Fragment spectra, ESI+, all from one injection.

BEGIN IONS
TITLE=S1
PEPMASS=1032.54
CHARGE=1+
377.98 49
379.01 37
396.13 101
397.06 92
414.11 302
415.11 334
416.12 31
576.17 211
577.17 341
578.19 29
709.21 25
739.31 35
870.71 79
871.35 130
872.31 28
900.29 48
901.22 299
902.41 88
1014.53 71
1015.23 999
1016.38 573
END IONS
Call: Best ion formula, uncertain: C50H82NO21+. The call may need more than this one scan. Eluted at 1487 s. Collision energy 35.

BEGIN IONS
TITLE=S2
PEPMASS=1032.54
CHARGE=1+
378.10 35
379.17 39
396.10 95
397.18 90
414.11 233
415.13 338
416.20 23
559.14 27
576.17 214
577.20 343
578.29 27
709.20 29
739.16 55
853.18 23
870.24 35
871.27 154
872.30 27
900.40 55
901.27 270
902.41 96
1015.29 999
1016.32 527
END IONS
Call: Best ion formula, uncertain: C50H82NO21+. The call may need more than this one scan. Eluted at 1490 s. Collision energy 35.

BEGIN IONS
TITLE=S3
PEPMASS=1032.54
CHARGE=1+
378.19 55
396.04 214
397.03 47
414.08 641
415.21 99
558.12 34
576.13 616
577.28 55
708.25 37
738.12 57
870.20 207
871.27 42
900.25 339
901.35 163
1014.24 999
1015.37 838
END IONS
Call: Best ion formula, uncertain: C50H82NO21+. The call may need more than this one scan. Eluted at 1491 s. Collision energy 35.

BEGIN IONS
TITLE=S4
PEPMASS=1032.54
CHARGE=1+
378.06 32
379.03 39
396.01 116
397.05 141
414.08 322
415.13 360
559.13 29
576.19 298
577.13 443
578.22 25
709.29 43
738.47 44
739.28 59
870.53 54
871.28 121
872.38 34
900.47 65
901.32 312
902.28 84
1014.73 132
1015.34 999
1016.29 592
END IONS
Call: Best ion formula, uncertain: C50H82NO21+. The call may need more than this one scan. Eluted at 1491 s. Collision energy 35.

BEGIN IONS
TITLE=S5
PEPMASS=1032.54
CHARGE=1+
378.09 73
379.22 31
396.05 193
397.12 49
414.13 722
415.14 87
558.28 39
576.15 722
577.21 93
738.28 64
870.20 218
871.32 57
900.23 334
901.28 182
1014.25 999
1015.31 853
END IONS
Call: Best ion formula, uncertain: C50H82NO21+. The call may need more than this one scan. Eluted at 1492 s. Collision energy 35.

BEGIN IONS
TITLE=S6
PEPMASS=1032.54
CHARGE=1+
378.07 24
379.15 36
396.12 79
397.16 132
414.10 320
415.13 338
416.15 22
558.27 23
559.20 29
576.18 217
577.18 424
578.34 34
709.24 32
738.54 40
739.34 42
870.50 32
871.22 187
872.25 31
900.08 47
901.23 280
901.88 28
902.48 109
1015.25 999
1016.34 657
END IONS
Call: Best ion formula, uncertain: C50H82NO21+. The call may need more than this one scan. Eluted at 1492 s. Collision energy 35.

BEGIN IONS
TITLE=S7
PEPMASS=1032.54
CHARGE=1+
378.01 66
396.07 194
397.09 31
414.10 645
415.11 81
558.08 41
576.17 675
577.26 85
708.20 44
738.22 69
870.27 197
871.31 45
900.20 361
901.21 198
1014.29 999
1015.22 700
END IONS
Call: Best ion formula, uncertain: C50H82NO21+. The call may need more than this one scan. Eluted at 1493 s. Collision energy 35.

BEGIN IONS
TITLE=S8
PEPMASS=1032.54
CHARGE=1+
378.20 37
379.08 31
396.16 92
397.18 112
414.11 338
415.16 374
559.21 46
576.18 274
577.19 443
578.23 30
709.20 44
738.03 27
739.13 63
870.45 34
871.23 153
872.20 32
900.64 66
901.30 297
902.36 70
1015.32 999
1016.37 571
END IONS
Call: Best ion formula, uncertain: C50H82NO21+. The call may need more than this one scan. Eluted at 1494 s. Collision energy 35.

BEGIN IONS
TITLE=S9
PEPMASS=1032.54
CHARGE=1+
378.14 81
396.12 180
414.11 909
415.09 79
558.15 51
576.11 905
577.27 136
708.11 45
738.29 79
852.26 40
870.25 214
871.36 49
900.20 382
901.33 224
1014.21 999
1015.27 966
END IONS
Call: Best ion formula, uncertain: C50H82NO21+. The call may need more than this one scan. Eluted at 1494 s. Collision energy 35.

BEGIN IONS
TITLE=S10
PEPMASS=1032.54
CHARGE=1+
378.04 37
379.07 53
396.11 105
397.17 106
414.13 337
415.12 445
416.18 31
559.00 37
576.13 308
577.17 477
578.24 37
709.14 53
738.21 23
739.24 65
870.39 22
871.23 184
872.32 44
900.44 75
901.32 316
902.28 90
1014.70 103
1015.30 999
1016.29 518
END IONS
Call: Best ion formula, uncertain: C50H82NO21+. The call may need more than this one scan. Eluted at 1495 s. Collision energy 35.

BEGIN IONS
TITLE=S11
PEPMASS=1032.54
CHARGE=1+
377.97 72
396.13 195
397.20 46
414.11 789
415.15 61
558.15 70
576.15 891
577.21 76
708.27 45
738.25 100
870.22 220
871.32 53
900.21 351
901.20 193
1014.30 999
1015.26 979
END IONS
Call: Best ion formula, uncertain: C50H82NO21+. The call may need more than this one scan. Eluted at 1496 s. Collision energy 35.

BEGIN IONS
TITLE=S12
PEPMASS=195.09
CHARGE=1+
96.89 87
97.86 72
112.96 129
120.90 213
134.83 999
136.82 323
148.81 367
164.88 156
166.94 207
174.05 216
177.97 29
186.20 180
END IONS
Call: Best ion formula, uncertain: C8H11N4O2+. The call may need more than this one scan. Eluted at 1677 s. Collision energy 35.

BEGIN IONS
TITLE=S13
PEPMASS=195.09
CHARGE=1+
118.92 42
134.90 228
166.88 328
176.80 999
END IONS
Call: Best ion formula, uncertain: C8H11N4O2+. The call may need more than this one scan. Eluted at 1720 s. Collision energy 35.

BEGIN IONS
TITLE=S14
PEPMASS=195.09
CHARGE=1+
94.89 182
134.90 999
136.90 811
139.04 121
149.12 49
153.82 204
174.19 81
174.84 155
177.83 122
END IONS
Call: Best ion formula, uncertain: C8H11N4O2+. The call may need more than this one scan. Eluted at 1738 s. Collision energy 35.

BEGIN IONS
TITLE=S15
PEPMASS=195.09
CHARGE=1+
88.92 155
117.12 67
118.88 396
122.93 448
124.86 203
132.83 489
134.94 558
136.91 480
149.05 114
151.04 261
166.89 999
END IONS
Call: Best ion formula, uncertain: C8H11N4O2+. The call may need more than this one scan. Eluted at 2188 s. Collision energy 35.

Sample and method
Source given for the study: Solanum lycopersicum
Acquired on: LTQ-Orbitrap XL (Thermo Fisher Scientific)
This injection: ecotype: Micro-Tom; dev stage: stage 1 fruit; organism: Solanum lycopersicum; cultivar: Micro-Tom; tissue: fruit
Study: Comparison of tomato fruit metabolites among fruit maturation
